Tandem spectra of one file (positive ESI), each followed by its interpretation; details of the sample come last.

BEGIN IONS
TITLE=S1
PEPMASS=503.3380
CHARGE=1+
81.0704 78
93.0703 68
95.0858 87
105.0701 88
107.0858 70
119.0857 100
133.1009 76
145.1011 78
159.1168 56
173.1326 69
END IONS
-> Small ions: 173.1326 C13H17+, 159.1168 C12H15+, 145.1011 C11H13+, 133.1009 C10H13+, 119.0857 C9H11+, 107.0858 C8H11+, 105.0701 C8H9+, 95.0858 C7H11+, 93.0703 C7H9+, 81.0704 C6H9+. tR 2.6 min.

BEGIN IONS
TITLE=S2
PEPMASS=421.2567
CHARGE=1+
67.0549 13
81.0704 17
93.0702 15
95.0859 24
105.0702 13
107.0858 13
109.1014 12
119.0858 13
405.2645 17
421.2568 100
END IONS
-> Small ions: 119.0858 C9H11+, 109.1014 C8H13+, 107.0858 C8H11+, 105.0702 C8H9+, 95.0859 C7H11+, 93.0702 C7H9+, 81.0704 C6H9+, 67.0549 C5H7+. tR 2.7 min.

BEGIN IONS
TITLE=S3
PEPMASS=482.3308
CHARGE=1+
75.0269 100 C3H7S+
81.0704 22 C6H9+
91.0546 32 C7H7+
104.1073 20 C5H14NO+
105.0701 37 C8H9+
210.1267 28
256.1327 34 C16H18NO2+
428.2972 19
436.2845 18
446.3082 26 C27H44NO2S+ (loss of 2 H2O)
END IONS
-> [M+H]+ of C27H47NO4S; a weak lead is CSCCNC1CCC2(C)C(C1)CC(O)C1C2CC(O)C2(C)C(C(C)CCC(=O)O)CCC12 or something close to it. Class: Steroids and steroid derivatives. A better scan would help confirm this. (p = 0.63). tR 2.6 min.
Ranked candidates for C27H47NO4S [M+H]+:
CSCCNC(=O)CCC(C)C1CCC2C3C(O)CC4CC(O)CCC4(C)C3CC(O)C12C, p=0.29
CSCCNC(=O)CCC(C)C1CCC2C3C(O)C(O)C4CC(O)CCC4(C)C3CCC12C, p=0.21
CSCCNC1CCC2(C)C(C1)CC(O)C1C2CC(O)C2(C)C(C(C)CCC(=O)O)CCC12, p=0.04
other, p=0.46

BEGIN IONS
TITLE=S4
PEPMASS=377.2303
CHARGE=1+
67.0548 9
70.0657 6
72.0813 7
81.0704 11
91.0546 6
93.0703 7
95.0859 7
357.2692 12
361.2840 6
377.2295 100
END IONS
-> Small ions: 95.0859 C7H11+, 93.0703 C7H9+, 91.0546 C7H7+, 81.0704 C6H9+, 72.0813 C4H10N+, 70.0657 C4H8N+, 67.0548 C5H7+. Possible markers: 91.0546 (benzyl or tropylium), 70.0657 (proline immonium). tR 2.7 min.

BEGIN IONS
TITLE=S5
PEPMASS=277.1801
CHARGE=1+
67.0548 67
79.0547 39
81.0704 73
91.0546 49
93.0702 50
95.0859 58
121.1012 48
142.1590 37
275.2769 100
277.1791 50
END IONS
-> Small ions: 142.1590 C9H20N+, 121.1012 C9H13+, 95.0859 C7H11+, 93.0702 C7H9+, 91.0546 C7H7+, 81.0704 C6H9+, 79.0547 C6H7+, 67.0548 C5H7+. Possible markers: 91.0546 (benzyl or tropylium). tR 2.7 min.

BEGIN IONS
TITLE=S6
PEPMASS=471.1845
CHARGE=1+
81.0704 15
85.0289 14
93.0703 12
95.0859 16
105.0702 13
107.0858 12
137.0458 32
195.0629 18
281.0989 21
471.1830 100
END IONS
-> Small ions: 107.0858 C8H11+, 105.0702 C8H9+, 95.0859 C7H11+, 93.0703 C7H9+, 85.0289 C4H5O2+, 81.0704 C6H9+. tR 2.6 min.

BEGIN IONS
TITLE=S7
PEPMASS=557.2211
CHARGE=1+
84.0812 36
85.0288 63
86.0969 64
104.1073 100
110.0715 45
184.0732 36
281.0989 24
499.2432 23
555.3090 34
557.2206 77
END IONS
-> Small ions: 110.0715 C5H8N3+, 104.1073 C5H14NO+, 86.0969 C5H12N+, 85.0288 C4H5O2+, 84.0812 C5H10N+. Possible markers: 110.0715 (histidine immonium), 104.1073 (choline), 84.0812 (lysine or pipecolate immonium). tR 2.7 min.

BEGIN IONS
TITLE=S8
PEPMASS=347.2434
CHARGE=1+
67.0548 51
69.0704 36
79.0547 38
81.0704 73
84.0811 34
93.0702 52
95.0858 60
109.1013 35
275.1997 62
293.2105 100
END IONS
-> Small ions: 109.1013 C8H13+, 95.0858 C7H11+, 93.0702 C7H9+, 84.0811 C5H10N+, 81.0704 C6H9+, 79.0547 C6H7+, 69.0704 C5H9+, 67.0548 C5H7+. Possible markers: 84.0811 (lysine or pipecolate immonium). tR 2.6 min.

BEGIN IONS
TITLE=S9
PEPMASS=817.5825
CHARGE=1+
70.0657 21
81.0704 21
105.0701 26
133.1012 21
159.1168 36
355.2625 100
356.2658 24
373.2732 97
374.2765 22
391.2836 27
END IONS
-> Small ions: 159.1168 C12H15+, 133.1012 C10H13+, 105.0701 C8H9+, 81.0704 C6H9+, 70.0657 C4H8N+. Possible markers: 70.0657 (proline immonium). tR 2.7 min.

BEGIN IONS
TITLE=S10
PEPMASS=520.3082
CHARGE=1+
70.0657 20 C4H8N+
84.0812 17 C5H10N+
86.0968 15 C5H12N+
105.0701 17 C8H9+
107.0857 14 C8H11+
119.0856 17 C9H11+
148.0037 20
456.3085 37 C26H43NNaO4+ (loss of CH4OS)
501.3203 16
520.3071 100 C27H47NNaO5S+ precursor
END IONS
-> [M+Na]+ of C27H47NO5S; best candidate, uncertain: CC(CCC(=O)NCCS(C)=O)C1CCC2C3C(O)CC4CC(O)CCC4(C)C3CC(O)C12C. Class: Steroids and steroid derivatives. This ion alone may not settle the call. (p = 0.63). tR 2.6 min.

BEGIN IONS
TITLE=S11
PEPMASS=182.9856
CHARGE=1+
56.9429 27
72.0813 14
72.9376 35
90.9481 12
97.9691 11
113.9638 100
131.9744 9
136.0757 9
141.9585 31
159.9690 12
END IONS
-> Likely inorganic or metal-containing ion. (p = 0.80). tR 2.7 min.

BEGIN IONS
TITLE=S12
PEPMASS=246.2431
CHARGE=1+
55.0549 15 C4H7+ (loss of C10H25NO2)
57.0706 13 C4H9+ (loss of C10H23NO2)
70.0657 13
81.0703 17 C6H9+ (loss of C8H23NO2)
83.0860 13 C6H11+ (loss of C8H21NO2)
88.0761 15
95.0858 12 C7H11+ (loss of C7H21NO2)
181.1779 17
227.1833 93
246.2423 100 C14H32NO2+ precursor
END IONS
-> Ion C14H32NO2+, likely [M+NH4]+ of C14H28O2; structure open. Class: Fatty Acyls. (p = 0.95). tR 2.6 min.
Ranked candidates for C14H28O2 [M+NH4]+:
Myristic acid, CCCCCCCCCCCCCC(=O)O, p=0.21
10-methylundecyl acetate, CC(=O)OCCCCCCCCCC(C)C, p=0.12
[(2S)-10-methylundecan-2-yl] acetate, CC(=O)OC(C)CCCCCCCC(C)C, p=0.06
other, p=0.61

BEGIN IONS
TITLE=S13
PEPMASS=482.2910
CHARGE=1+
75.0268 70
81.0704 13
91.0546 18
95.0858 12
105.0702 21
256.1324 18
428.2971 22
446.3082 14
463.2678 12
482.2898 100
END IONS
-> Small ions: 105.0702 C8H9+, 95.0858 C7H11+, 91.0546 C7H7+, 81.0704 C6H9+. Possible markers: 91.0546 (benzyl or tropylium). tR 2.7 min.

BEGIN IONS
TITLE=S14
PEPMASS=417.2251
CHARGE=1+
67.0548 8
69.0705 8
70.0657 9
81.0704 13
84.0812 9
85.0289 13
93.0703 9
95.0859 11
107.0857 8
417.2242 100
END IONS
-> Formula candidates: C19H33N2O8+ 0.23. Small ions: 107.0857 C8H11+, 95.0859 C7H11+, 93.0703 C7H9+, 85.0289 C4H5O2+, 84.0812 C5H10N+, 81.0704 C6H9+, 70.0657 C4H8N+, 69.0705 C5H9+, 67.0548 C5H7+. Possible markers: 84.0812 (lysine or pipecolate immonium), 70.0657 (proline immonium). tR 2.7 min.

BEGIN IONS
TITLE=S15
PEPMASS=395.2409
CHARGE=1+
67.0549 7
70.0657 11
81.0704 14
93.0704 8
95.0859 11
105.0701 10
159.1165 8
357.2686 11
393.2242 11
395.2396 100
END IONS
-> Small ions: 159.1165 C12H15+, 105.0701 C8H9+, 95.0859 C7H11+, 93.0704 C7H9+, 81.0704 C6H9+, 70.0657 C4H8N+, 67.0549 C5H7+. Possible markers: 70.0657 (proline immonium). tR 2.7 min.

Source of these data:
Organism or sample type: Mus musculus
Mass spectrometer: Q Exactive Plus
Preparation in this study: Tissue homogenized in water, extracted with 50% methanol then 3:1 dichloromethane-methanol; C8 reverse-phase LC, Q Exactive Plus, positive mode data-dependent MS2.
Sample: health: acute Chagas disease (T. cruzi infected); treatment: benznidazole; time: 10 days of treatment; material: large intestine tissue; intestine segment position: A
Title: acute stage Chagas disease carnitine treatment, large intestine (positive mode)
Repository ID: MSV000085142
